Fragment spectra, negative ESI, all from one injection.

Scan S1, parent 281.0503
112.9863:100[C4HO4-] 89.0227:63[C3H5O3-] 99.0071:55[C4H3O3-] 142.9968:39[C5H3O5-] 111.0069:21[C5H3O3-] 173.0070:17[C6H5O6-] 57.0332:12[C3H5O-] 61.0041:9
Result: Best ion formula, uncertain: C9H13O10-. Retention time: 5.6 min. CE 30.
Ranked candidates for C9H14O10 [M-H]-: 2,3,5-trihydroxy-4-(2-hydroxypropanoyloxy)hexanedioic acid, CC(O)C(=O)OC(C(O)C(=O)O)C(O)C(O)C(=O)O: 0.06; O=C(O)CC(O)(CC(=O)OC(O)C(O)CO)C(=O)O: 0.04; O=C(O)C(C(=O)O)C1(O)OC(CO)C(O)C(O)C1O (in silico): 0.03; something else: 0.87

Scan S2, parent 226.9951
99.0071:100[C4H3O3-] 112.9864:94[C4HO4-] 111.0071:48[C5H3O3-] 173.0077:28[C6H5O6-] 129.0177:27[C5H5O4-] 57.0330:20[C3H5O-] 71.0123:16[C3H3O2-] 85.0278:16[C4H5O2-] 83.0122:13[C4H3O2-] 226.9951:13[C6H8ClO7- precursor] 142.9968:12[C5H3O5-] 73.0279:6[C3H5O2-] 197.2063:4 197.1843:3
Result: Likely formula C6H9ClO7 ([M-H]-, ion C6H8ClO7-). Retention time: 5.7 min. CE 30.
Ranked candidates: O=C1OC(C(O)CO)C2(O)OC12O as [M+Cl]-: 0.08; 5-[(1S)-1,2-dihydroxyethyl]-4-hydroperoxyoxolane-2,3-dione, O=C1OC(C(O)CO)C(OO)C1=O as [M+Cl]-: 0.07; 5-[(1S)-1,2-dihydroxyethyl]-3,3-dihydroxyoxolane-2,4-dione, O=C1OC(C(O)CO)C(=O)C1(O)O as [M+Cl]-: 0.06; O=C(O)C(O)C(O)C(Cl)C(O)C(=O)O as [M-H]- (in silico): 0.04; something else: 0.75

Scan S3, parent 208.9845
142.9969:100[C5H3O5-] 112.9863:28[C4HO4-] 173.0083:18[C6H5O6-] 99.0071:6[C4H3O3-] 59.0126:3 87.8735:3 79.9111:3
Result: Likely Dehydroascorbic acid, O=C1OC(C(O)CO)C(=O)C1=O (C6H6O6, [M+Cl]-). Retention time: 5.7 min. CE 30.
Ranked candidates for C6H6O6 [M+Cl]-: Dehydroascorbic acid, O=C1OC(C(O)CO)C(=O)C1=O: 0.80; something else: 0.20

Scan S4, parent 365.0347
112.9864:100[C4HO4-] 142.9965:93[C5H3O5-] 173.0070:58[C6H5O6-] 99.0072:34[C4H3O3-] 281.9821:26 110.8840:23
Result: Best ion formula, uncertain: C12H13O13-. This ion alone may not settle the call. Retention time: 5.7 min. CE 30.

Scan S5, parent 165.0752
71.0123:100[C3H3O2-] 165.0751:97[C6H13O5- precursor] 59.0123:93[C2H3O2-] 101.0230:75[C4H5O3-] 121.0284:73 89.0229:47[C3H5O3-] 85.0279:46[C4H5O2-] 73.0278:43[C3H5O2-] 72.9562:10 72.0455:9
Result: Likely Fucitol, CC(O)C(O)C(O)C(O)CO (C6H14O5, [M-H]-). Retention time: 5.6 min. CE 30.
Ranked candidates for C6H14O5 [M-H]-: Fucitol, CC(O)C(O)C(O)C(O)CO: 0.72; something else: 0.28

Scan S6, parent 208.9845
142.9970:100[C5H3O5-] 112.9862:24[C4HO4-] 173.0075:17[C6H5O6-] 99.0068:6[C4H3O3-] 59.0123:3
Result: Likely Dehydroascorbic acid, O=C1OC(C(O)CO)C(=O)C1=O (C6H6O6, [M+Cl]-). Retention time: 5.7 min. CE 30.
Ranked candidates for C6H6O6 [M+Cl]-: Dehydroascorbic acid, O=C1OC(C(O)CO)C(=O)C1=O: 0.80; something else: 0.20

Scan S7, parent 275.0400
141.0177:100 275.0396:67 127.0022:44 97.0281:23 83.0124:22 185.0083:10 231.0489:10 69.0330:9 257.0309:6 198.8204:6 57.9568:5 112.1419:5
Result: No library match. Ranked ion formulas (unconfirmed): C10H11O9- (score 0.55, explains 79%); C11H7N4O5- (score 0.38, explains 85%). The first would be C10H12O9 as [M-H]-. If C10H11O9-: peaks explained: 231.0489 C9H11O7-, 185.0083 C7H5O6-, 141.0177 C6H5O4-, 127.0022 C5H3O4-, 97.0281 C5H5O2-, 83.0124 C4H3O2-, 69.0330 C4H5O-. Retention time: 5.4 min. CE 30.

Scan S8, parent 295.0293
103.0019:100[C3H3O4-] 59.0124:38[C2H3O2-] 198.8004:20 198.7822:13 230.7847:10 238.7854:10 73.9573:8 175.2280:8 54.0297:8
Result: Likely formula C9H12O11 ([M-H]-, ion C9H11O11-). This scan alone may not settle the call. Retention time: 5.5 min. CE 30.

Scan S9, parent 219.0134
99.0070:100[C4H3O3-] 199.9553:52 129.0177:47[C5H5O4-] 71.0122:34[C3H3O2-] 57.0329:34[C3H5O-] 111.0072:32[C5H3O3-] 199.9726:25 124.9149:19 97.9581:19
Result: Best ion formula, uncertain: C7H7O8-. Retention time: 5.7 min. CE 30.

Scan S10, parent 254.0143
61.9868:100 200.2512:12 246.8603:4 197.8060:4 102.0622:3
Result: Likely inorganic or metal-containing ion. Retention time: 5.4 min. CE 30.

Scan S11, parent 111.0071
83.0122:100[C4H3O2-] 55.0174:37[C3H3O-] 111.0078:9[C5H3O3- precursor] 56.0455:7 98.0761:6 83.1105:6
Result: Likely formula C5H4O3 ([M-H]-, ion C5H3O3-). Retention time: 5.5 min. CE 30.
Ranked candidates for C5H4O3 [M-H]-: 3-hydroxy-2H-pyran-2-one, O=c1occcc1O: 0.17; 3-Hydroxy-4H-pyran-4-one, O=c1ccocc1O: 0.05; something else: 0.78

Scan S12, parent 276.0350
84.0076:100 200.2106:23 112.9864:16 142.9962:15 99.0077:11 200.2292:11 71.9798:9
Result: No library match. Ranked ion formulas (unconfirmed): C9H10NO9- (score 0.69, explains 66%). The first would be C9H11NO9 as [M-H]-. If C9H10NO9-: fragment formulas: 142.9962 C5H3O5-, 112.9864 C4HO4-, 99.0077 C4H3O3-, 84.0076 C3H2NO2-. Retention time: 5.6 min. CE 30.

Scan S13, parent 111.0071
83.0123:100[C4H3O2-] 55.0173:38[C3H3O-] 111.0070:18[C5H3O3- precursor] 90.9638:5 80.0301:4
Result: Likely formula C5H4O3 ([M-H]-, ion C5H3O3-). Retention time: 5.6 min. CE 30.
Ranked candidates for C5H4O3 [M-H]-: 3-hydroxy-2H-pyran-2-one, O=c1occcc1O: 0.17; 3-Hydroxy-4H-pyran-4-one, O=c1ccocc1O: 0.05; something else: 0.78

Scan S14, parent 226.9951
112.9864:100[C4HO4-] 99.0071:93[C4H3O3-] 111.0071:50[C5H3O3-] 129.0176:32[C5H5O4-] 173.0076:29[C6H5O6-] 57.0330:21[C3H5O-] 71.0122:19[C3H3O2-] 226.9954:16[C6H8ClO7- precursor] 85.0278:16[C4H5O2-] 83.0122:14[C4H3O2-] 142.9971:13[C5H3O5-] 197.1318:8 73.0279:5[C3H5O2-] 68.9967:5[C3HO2-]
Result: Likely formula C6H9ClO7 ([M-H]-, ion C6H8ClO7-). Retention time: 5.6 min. CE 30.
Ranked candidates: O=C1OC(C(O)CO)C2(O)OC12O as [M+Cl]-: 0.08; 5-[(1S)-1,2-dihydroxyethyl]-4-hydroperoxyoxolane-2,3-dione, O=C1OC(C(O)CO)C(OO)C1=O as [M+Cl]-: 0.07; 5-[(1S)-1,2-dihydroxyethyl]-3,3-dihydroxyoxolane-2,4-dione, O=C1OC(C(O)CO)C(=O)C1(O)O as [M+Cl]-: 0.06; O=C(O)C(O)C(O)C(Cl)C(O)C(=O)O as [M-H]- (in silico): 0.04; something else: 0.75

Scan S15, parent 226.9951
99.0071:100[C4H3O3-] 112.9863:98[C4HO4-] 111.0071:47[C5H3O3-] 129.0176:29[C5H5O4-] 173.0076:24[C6H5O6-] 71.0122:20[C3H3O2-] 57.0330:19[C3H5O-] 85.0278:13[C4H5O2-] 83.0121:13[C4H3O2-] 226.9952:12[C6H8ClO7- precursor] 142.9970:12[C5H3O5-] 73.0279:5[C3H5O2-] 68.9966:4 59.0123:3
Result: Likely formula C6H9ClO7 ([M-H]-, ion C6H8ClO7-). Retention time: 5.5 min. CE 30.
Ranked candidates: O=C1OC(C(O)CO)C2(O)OC12O as [M+Cl]-: 0.08; 5-[(1S)-1,2-dihydroxyethyl]-4-hydroperoxyoxolane-2,3-dione, O=C1OC(C(O)CO)C(OO)C1=O as [M+Cl]-: 0.07; 5-[(1S)-1,2-dihydroxyethyl]-3,3-dihydroxyoxolane-2,4-dione, O=C1OC(C(O)CO)C(=O)C1(O)O as [M+Cl]-: 0.06; O=C(O)C(O)C(O)C(Cl)C(O)C(=O)O as [M-H]- (in silico): 0.04; something else: 0.75

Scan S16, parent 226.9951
112.9864:100[C4HO4-] 99.0071:94[C4H3O3-] 111.0070:48[C5H3O3-] 129.0176:32[C5H5O4-] 173.0076:29[C6H5O6-] 71.0123:22[C3H3O2-] 57.0331:17[C3H5O-] 85.0278:16[C4H5O2-] 226.9951:14[C6H8ClO7- precursor] 142.9969:12[C5H3O5-] 83.0124:11[C4H3O2-] 197.1261:8 73.0278:8[C3H5O2-] 197.1042:3
Result: Likely formula C6H9ClO7 ([M-H]-, ion C6H8ClO7-). Retention time: 5.5 min. CE 30.
Ranked candidates: O=C1OC(C(O)CO)C2(O)OC12O as [M+Cl]-: 0.08; 5-[(1S)-1,2-dihydroxyethyl]-4-hydroperoxyoxolane-2,3-dione, O=C1OC(C(O)CO)C(OO)C1=O as [M+Cl]-: 0.07; 5-[(1S)-1,2-dihydroxyethyl]-3,3-dihydroxyoxolane-2,4-dione, O=C1OC(C(O)CO)C(=O)C1(O)O as [M+Cl]-: 0.06; O=C(O)C(O)C(O)C(Cl)C(O)C(=O)O as [M-H]- (in silico): 0.04; something else: 0.75

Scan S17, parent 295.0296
103.0020:100[C3H3O4-] 59.0124:30[C2H3O2-] 75.0072:8[C2H3O3-] 99.8787:6 55.0314:6 185.0202:6
Result: Best ion formula, uncertain: C9H11O11-. This ion alone may not settle the call. Retention time: 5.4 min. CE 30.

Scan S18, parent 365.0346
112.9867:100[C4HO4-] 319.0666:91 142.9973:85[C5H3O5-] 241.0801:81 173.0081:79[C6H5O6-] 238.1356:65
Result: Best ion formula, uncertain: C12H13O13-. This ion alone may not settle the call. Retention time: 5.5 min. CE 30.

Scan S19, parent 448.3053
448.3052:100[C26H42NO5- precursor] 74.0232:44[C2H4NO2-] 320.0332:2
Result: Ion formula C26H42NO5-; adduct and structure open. Likely class: Steroids and steroid derivatives. This scan alone may not settle the call. Retention time: 5.5 min. CE 30.

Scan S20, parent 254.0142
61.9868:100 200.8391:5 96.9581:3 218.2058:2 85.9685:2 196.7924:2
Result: Likely inorganic or metal-containing ion. Retention time: 5.5 min. CE 30.

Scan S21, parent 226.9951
99.0071:100[C4H3O3-] 112.9864:91[C4HO4-] 111.0071:45[C5H3O3-] 173.0076:27[C6H5O6-] 129.0176:26[C5H5O4-] 71.0123:18[C3H3O2-] 57.0330:17[C3H5O-] 85.0279:16[C4H5O2-] 142.9970:11[C5H3O5-] 226.9955:11[C6H8ClO7- precursor] 83.0123:10[C4H3O2-] 73.0279:6[C3H5O2-] 191.0174:3 145.0123:3
Result: Likely formula C6H9ClO7 ([M-H]-, ion C6H8ClO7-). Retention time: 5.7 min. CE 30.
Ranked candidates: O=C1OC(C(O)CO)C2(O)OC12O as [M+Cl]-: 0.08; 5-[(1S)-1,2-dihydroxyethyl]-4-hydroperoxyoxolane-2,3-dione, O=C1OC(C(O)CO)C(OO)C1=O as [M+Cl]-: 0.07; 5-[(1S)-1,2-dihydroxyethyl]-3,3-dihydroxyoxolane-2,4-dione, O=C1OC(C(O)CO)C(=O)C1(O)O as [M+Cl]-: 0.06; O=C(O)C(O)C(O)C(Cl)C(O)C(=O)O as [M-H]- (in silico): 0.04; something else: 0.75

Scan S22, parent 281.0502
112.9865:100[C4HO4-] 99.0069:80[C4H3O3-] 197.1118:66 96.9587:54 89.0228:48[C3H5O3-] 197.1338:32 142.9971:31[C5H3O5-] 173.0074:29[C6H5O6-] 111.0070:24[C5H3O3-] 129.0179:21[C5H5O4-] 71.0123:18[C3H3O2-] 122.8604:14 73.0279:12[C3H5O2-]
Result: Best ion formula, uncertain: C9H13O10-. Retention time: 5.7 min. CE 30.
Ranked candidates for C9H14O10 [M-H]-: 2,3,5-trihydroxy-4-(2-hydroxypropanoyloxy)hexanedioic acid, CC(O)C(=O)OC(C(O)C(=O)O)C(O)C(O)C(=O)O: 0.06; O=C(O)CC(O)(CC(=O)OC(O)C(O)CO)C(=O)O: 0.04; O=C(O)C(C(=O)O)C1(O)OC(CO)C(O)C(O)C1O (in silico): 0.03; something else: 0.87

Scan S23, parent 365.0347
112.9866:100[C4HO4-] 173.0078:74[C6H5O6-] 142.9974:72[C5H3O5-] 63.9319:43
Result: Best ion formula, uncertain: C12H13O13-. This ion alone may not settle the call. Retention time: 5.7 min. CE 30.

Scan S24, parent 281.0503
112.9864:100[C4HO4-] 99.0073:52[C4H3O3-] 96.9583:47 111.0072:37[C5H3O3-] 89.0226:37[C3H5O3-] 142.9970:33[C5H3O5-] 98.9541:16 173.0073:16[C6H5O6-] 71.0122:15[C3H3O2-] 235.8813:9 276.3052:9 98.9313:8 122.9092:8
Result: Best ion formula, uncertain: C9H13O10-. Retention time: 5.6 min. CE 30.
Ranked candidates for C9H14O10 [M-H]-: 2,3,5-trihydroxy-4-(2-hydroxypropanoyloxy)hexanedioic acid, CC(O)C(=O)OC(C(O)C(=O)O)C(O)C(O)C(=O)O: 0.06; O=C(O)CC(O)(CC(=O)OC(O)C(O)CO)C(=O)O: 0.04; O=C(O)C(C(=O)O)C1(O)OC(CO)C(O)C(O)C1O (in silico): 0.03; something else: 0.87

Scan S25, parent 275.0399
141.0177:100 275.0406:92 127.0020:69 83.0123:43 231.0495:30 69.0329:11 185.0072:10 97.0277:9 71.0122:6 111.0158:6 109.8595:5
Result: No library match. Ranked ion formulas (unconfirmed): C10H11O9- (score 0.64, explains 90%); C11H7N4O5- (score 0.31, explains 95%). The first would be C10H12O9 as [M-H]-. If C10H11O9-: assigned ions: 231.0495 C9H11O7-, 185.0072 C7H5O6-, 141.0177 C6H5O4-, 127.0020 C5H3O4-, 97.0277 C5H5O2-, 83.0123 C4H3O2-, 71.0122 C3H3O2-, 69.0329 C4H5O-. Mass differences fit CO2 to 231.0495. Retention time: 5.5 min. CE 30.

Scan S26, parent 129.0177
67.0173:100[C4H3O-] 57.0329:77[C3H5O-] 51.9900:19 85.0098:19
Result: Best ion formula, uncertain: C5H5O4-. Retention time: 5.5 min. CE 30.

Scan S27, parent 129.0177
67.0173:100[C4H3O-] 57.0330:75[C3H5O-] 129.0168:15[C5H5O4- precursor] 82.9589:14
Result: Best ion formula, uncertain: C5H5O4-. Retention time: 5.6 min. CE 30.

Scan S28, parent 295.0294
103.0020:100[C3H3O4-] 59.0121:30[C2H3O2-] 148.8650:8 145.9658:7
Result: Likely formula C9H12O11 ([M-H]-, ion C9H11O11-). This scan alone may not settle the call. Retention time: 5.6 min. CE 30.

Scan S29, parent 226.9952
99.0072:100[C4H3O3-] 112.9864:89[C4HO4-] 111.0072:53[C5H3O3-] 173.0076:30[C6H5O6-] 129.0176:28[C5H5O4-] 71.0123:20[C3H3O2-] 57.0330:20[C3H5O-] 85.0279:15[C4H5O2-] 226.9958:14[C6H8ClO7- precursor] 142.9966:12[C5H3O5-] 83.0122:10[C4H3O2-] 73.0278:6[C3H5O2-] 191.0180:2 68.9964:2
Result: Likely formula C6H9ClO7 ([M-H]-, ion C6H8ClO7-). Retention time: 5.4 min. CE 30.
Ranked candidates: O=C1OC(C(O)CO)C2(O)OC12O as [M+Cl]-: 0.08; 5-[(1S)-1,2-dihydroxyethyl]-4-hydroperoxyoxolane-2,3-dione, O=C1OC(C(O)CO)C(OO)C1=O as [M+Cl]-: 0.07; 5-[(1S)-1,2-dihydroxyethyl]-3,3-dihydroxyoxolane-2,4-dione, O=C1OC(C(O)CO)C(=O)C1(O)O as [M+Cl]-: 0.06; O=C(O)C(O)C(O)C(Cl)C(O)C(=O)O as [M-H]- (in silico): 0.04; something else: 0.75

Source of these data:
Source: Homo sapiens
Mass spectrometer: Thermo Q Exactive Plus Orbitrap
Study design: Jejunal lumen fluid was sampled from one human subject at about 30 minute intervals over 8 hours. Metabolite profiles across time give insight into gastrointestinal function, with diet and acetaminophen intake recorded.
Method: HILIC, negative mode
Material: jejunum lumen supernatant
Time: time point 5
Sample metadata: factor: Time point 5
Dataset: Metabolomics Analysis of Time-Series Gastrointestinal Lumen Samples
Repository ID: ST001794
